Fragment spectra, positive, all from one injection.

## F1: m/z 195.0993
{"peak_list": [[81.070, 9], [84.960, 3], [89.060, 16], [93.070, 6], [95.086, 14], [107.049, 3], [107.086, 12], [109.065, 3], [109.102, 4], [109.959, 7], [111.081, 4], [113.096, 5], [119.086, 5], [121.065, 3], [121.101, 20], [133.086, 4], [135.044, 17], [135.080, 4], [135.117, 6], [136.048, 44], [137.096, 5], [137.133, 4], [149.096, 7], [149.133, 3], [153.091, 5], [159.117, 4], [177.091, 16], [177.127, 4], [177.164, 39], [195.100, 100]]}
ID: Best ion formula, uncertain: C9H16NaO3+. This spectrum alone may not be enough to confirm it. Retention 5.3 min.

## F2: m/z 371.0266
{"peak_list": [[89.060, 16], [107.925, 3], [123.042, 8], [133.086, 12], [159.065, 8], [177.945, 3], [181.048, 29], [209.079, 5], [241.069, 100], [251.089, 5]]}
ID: By mass alone: 133.086 C6H13O3+, 89.060 C4H9O2+. Retention 5.0 min.

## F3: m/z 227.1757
{"peak_list": [[81.070, 3], [83.086, 6, "C6H11+"], [85.065, 2], [90.977, 31], [93.070, 5, "C7H9+"], [95.085, 3], [97.065, 2], [99.044, 4, "C5H7O2+"], [99.081, 3], [100.112, 100, "C6H14N+"], [107.086, 5, "C8H11+"], [109.065, 4, "C7H9O+"], [109.101, 58, "C8H13+"], [111.081, 2], [121.101, 6, "C9H13+"], [123.080, 17], [123.117, 2], [125.096, 3], [127.075, 2], [127.112, 21, "C8H15O+"], [131.085, 2], [133.101, 5, "C10H13+ loss of C2H10N2O2"], [135.080, 3], [149.096, 2], [149.133, 6, "C11H17+ loss of CH6N2O2"], [151.112, 10, "C10H15O+ loss of C2H8N2O"], [158.964, 3], [167.107, 3], [167.143, 5, "C11H19O+ loss of CH4N2O"], [169.086, 4], [169.122, 2], [173.132, 4], [191.143, 4], [209.167, 27], [227.176, 48, "C12H23N2O2+ (precursor)"]]}
ID: Best ion formula, uncertain: C12H23N2O2+. Retention 4.9 min.
Possible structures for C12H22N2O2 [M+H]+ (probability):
- 1,8-diazacyclotetradecane-2,7-dione, O=C1CCCCC(=O)NCCCCCCN1 (14%)
- something else (86%)

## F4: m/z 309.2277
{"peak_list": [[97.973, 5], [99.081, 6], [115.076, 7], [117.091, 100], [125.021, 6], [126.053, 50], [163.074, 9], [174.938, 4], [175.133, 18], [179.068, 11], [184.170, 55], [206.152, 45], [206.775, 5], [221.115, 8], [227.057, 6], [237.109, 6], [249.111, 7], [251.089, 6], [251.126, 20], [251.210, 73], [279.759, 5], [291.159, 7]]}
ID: The ion is C15H33O6+. This scan alone may not settle the call. Retention 5.5 min.

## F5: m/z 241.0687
{"peak_list": [[97.065, 3], [107.085, 3], [109.101, 3], [119.086, 4], [120.979, 3], [121.101, 4], [123.081, 4], [137.096, 2], [159.065, 31, "C7H11O4+ loss of C2H3NaO2"], [159.118, 3], [161.898, 3], [163.077, 3], [163.112, 3], [167.071, 2], [177.128, 4], [181.047, 100, "C7H10NaO4+ loss of C2H4O2"], [181.086, 4], [195.138, 3], [205.085, 3], [205.123, 3], [205.158, 2], [218.010, 3], [223.134, 4], [241.069, 95, "C9H14NaO6+ (precursor)"]]}
ID: Likely triacetin, CC(=O)OCC(COC(C)=O)OC(C)=O (C9H14O6, [M+Na]+). Class: Glycerolipids. Retention 5.1 min.
Possible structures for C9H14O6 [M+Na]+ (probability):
- triacetin, CC(=O)OCC(COC(C)=O)OC(C)=O (89%)
- something else (11%)

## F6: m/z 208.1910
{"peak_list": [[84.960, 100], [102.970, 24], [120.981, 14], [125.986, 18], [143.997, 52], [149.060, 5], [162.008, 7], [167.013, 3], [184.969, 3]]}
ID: Best ion formula, uncertain: C10H26NO3+. This spectrum alone may not be enough to confirm it. Some main peaks are unassigned, so the spectrum may be mixed. Retention 4.9 min.

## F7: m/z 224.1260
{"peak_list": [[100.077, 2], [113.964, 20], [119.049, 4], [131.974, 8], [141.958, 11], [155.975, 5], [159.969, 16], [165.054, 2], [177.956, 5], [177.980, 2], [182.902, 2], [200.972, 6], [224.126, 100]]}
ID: Likely inorganic or metal-containing ion. Retention 5.0 min.

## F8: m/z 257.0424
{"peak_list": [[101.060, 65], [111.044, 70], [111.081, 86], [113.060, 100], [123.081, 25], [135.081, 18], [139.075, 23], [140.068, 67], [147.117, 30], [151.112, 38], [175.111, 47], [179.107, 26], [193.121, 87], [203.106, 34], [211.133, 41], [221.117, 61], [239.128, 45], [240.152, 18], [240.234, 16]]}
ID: By mass alone: 113.060 C6H9O2+, 111.044 C6H7O2+, 101.060 C5H9O2+. Retention 5.1 min.

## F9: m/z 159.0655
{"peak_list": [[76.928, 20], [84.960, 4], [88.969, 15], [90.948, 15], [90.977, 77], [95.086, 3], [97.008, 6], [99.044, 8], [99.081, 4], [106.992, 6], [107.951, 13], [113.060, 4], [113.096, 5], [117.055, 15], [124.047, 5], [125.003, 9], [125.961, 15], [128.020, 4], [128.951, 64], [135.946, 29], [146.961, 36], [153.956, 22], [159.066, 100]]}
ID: Best ion formula, uncertain: C7H11O4+. This scan alone may not settle the call. Some main peaks are unassigned, so the spectrum may be mixed. Retention 5.1 min.

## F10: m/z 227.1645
{"peak_list": [[81.070, 4], [83.086, 5, "C6H11+"], [85.065, 3], [90.977, 33], [93.070, 6, "C7H9+"], [95.086, 6, "C7H11+"], [97.065, 3], [99.044, 8, "C5H7O2+"], [99.081, 8, "C6H11O+"], [100.112, 100], [105.070, 4], [107.086, 8, "C8H11+"], [109.065, 4], [109.101, 90, "C8H13+"], [111.081, 4], [119.086, 4], [121.101, 8, "C9H13+"], [123.080, 29], [123.117, 4], [125.096, 10, "C8H13O+"], [127.075, 4, "C7H11O2+"], [127.112, 35, "C8H15O+"], [133.101, 10, "C10H13+ loss of C3H10O3"], [135.081, 4], [139.112, 3], [149.097, 4, "C10H13O+ loss of C3H10O2"], [149.133, 10, "C11H17+ loss of C2H6O3"], [151.112, 25, "C10H15O+ loss of C3H8O2"], [153.092, 4], [167.143, 8, "C11H19O+ loss of C2H4O2"], [169.087, 4], [169.123, 5, "C10H17O2+ loss of C3H6O"], [173.133, 9, "C13H17+ loss of 3 H2O"], [191.143, 11, "C13H19O+ loss of 2 H2O"], [209.152, 10], [209.166, 20]]}
ID: Ion C13H23O3+, likely [M+H]+ of C13H22O3; structure open. Retention 4.9 min.

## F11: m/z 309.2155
{"peak_list": [[117.091, 42, "C6H13O2+"], [123.042, 4], [123.080, 3], [126.053, 57, "C4H9NNaO2+"], [127.112, 4, "C8H15O+"], [163.073, 4, "C8H12NaO2+"], [175.133, 7, "C9H19O3+"], [179.068, 3, "C8H12NaO3+"], [184.170, 41, "C11H22NO+"], [201.079, 3], [206.152, 52, "C11H21NNaO+"], [217.076, 4], [221.152, 3, "C12H22NaO2+ loss of C3H8N2O"], [245.070, 7], [249.110, 4], [251.090, 4], [251.125, 10], [251.184, 4], [251.210, 66, "C13H28N2NaO+ loss of C2H2O2"], [263.127, 3], [268.064, 4], [291.158, 3], [291.193, 3], [309.215, 100, "C15H30N2NaO3+ (precursor)"]]}
ID: [M+Na]+ of C15H30N2O3; best candidate, uncertain: carboxymethyl-dimethyl-[3-(octanoylamino)propyl]azanium, CCCCCCCC(=O)NCCC[N+](C)(C)CC(=O)[O-]. Class: Carboxylic acids and derivatives. Retention 5.5 min.
Possible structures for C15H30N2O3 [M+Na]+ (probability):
- carboxymethyl-dimethyl-[3-(octanoylamino)propyl]azanium, CCCCCCCC(=O)NCCC[N+](C)(C)CC(=O)[O-] (68%)
- something else (32%)

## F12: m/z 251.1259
{"peak_list": [[93.070, 2, "C7H9+"], [95.049, 2, "C6H7O+"], [107.085, 1], [107.138, 1], [109.065, 2, "C7H9O+"], [111.080, 1, "C7H11O+"], [121.102, 1], [123.042, 2], [123.081, 3], [125.096, 2, "C8H13O+"], [133.101, 3, "C10H13+"], [151.112, 1, "C10H15O+"], [163.110, 12, "C9H16NaO+ loss of C3H4O3"], [169.122, 4, "C10H17O2+ loss of C2H3NaO2"], [189.125, 2, "C11H18NaO+ loss of CH2O3"], [193.084, 29, "C9H14NaO3+ loss of C3H6O"], [204.958, 2], [205.121, 7, "C11H18NaO2+ loss of CH2O2"], [222.940, 2], [233.115, 6, "C12H18NaO3+ loss of H2O"], [233.154, 2], [251.126, 100, "C12H20NaO4+ (precursor)"]]}
ID: Ion C12H20NaO4+, likely [M+Na]+ of C12H20O4; structure open. This scan alone may not settle the call. Retention 5.3 min.

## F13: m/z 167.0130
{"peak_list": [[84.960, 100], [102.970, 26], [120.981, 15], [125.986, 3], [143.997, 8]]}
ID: Likely inorganic or metal-containing ion. Retention 5.2 min.

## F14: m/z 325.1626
{"peak_list": [[123.041, 4], [179.068, 5, "C8H12NaO3+"], [193.083, 2, "C9H14NaO3+"], [237.110, 15, "C11H18NaO4+ loss of C4H8O2"], [267.121, 4, "C12H20NaO5+ loss of C3H6O"], [307.152, 11, "C15H24NaO5+ loss of H2O"], [325.162, 100, "C15H26NaO6+ (precursor)"]]}
ID: Ion C15H26NaO6+, likely [M+Na]+ of C15H26O6; structure open. Retention 4.7 min.
Possible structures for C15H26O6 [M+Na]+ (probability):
- Tributyrin (C4:0), CCCC(=O)OCC(COC(=O)CCC)OC(=O)CCC (37%)
- something else (63%)

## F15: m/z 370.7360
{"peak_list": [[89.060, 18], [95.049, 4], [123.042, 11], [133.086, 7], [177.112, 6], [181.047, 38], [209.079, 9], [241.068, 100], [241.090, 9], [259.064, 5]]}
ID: By mass alone: 133.086 C6H13O3+, 89.060 C4H9O2+. Retention 5.0 min.

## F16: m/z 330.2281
{"peak_list": [[99.044, 3], [121.101, 4], [123.081, 3], [125.060, 2], [167.107, 5, "C10H15O2+"], [189.127, 2], [191.107, 3], [197.117, 4, "C11H17O3+"], [207.139, 2], [209.117, 56], [213.127, 3], [231.138, 6, "C15H19O2+ loss of C2H13NO3"], [249.149, 17, "C15H21O3+ loss of C2H11NO2"], [267.159, 100, "C15H23O4+ (piece *C1OC2OC3(C)CCC4C(C)CCC(C1C)C24OO3)"], [330.228, 12, "C17H32NO5+ (precursor)"]]}
ID: Likely Arteether, CCOC1OC2OC3(C)CCC4C(C)CCC(C1C)C24OO3 (C17H28O5, [M+NH4]+). Class: Prenol lipids. Retention 5.2 min.
Possible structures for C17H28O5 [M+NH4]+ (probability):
- Arteether, CCOC1OC2OC3(C)CCC4C(C)CCC(C1C)C24OO3 (87%)
- something else (13%)

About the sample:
Source given for the study: Coral
Mass spectrometer: Q Exactive
Project: Coral Organelles
Keywords: Coral, non-targted metabolomics
Accession: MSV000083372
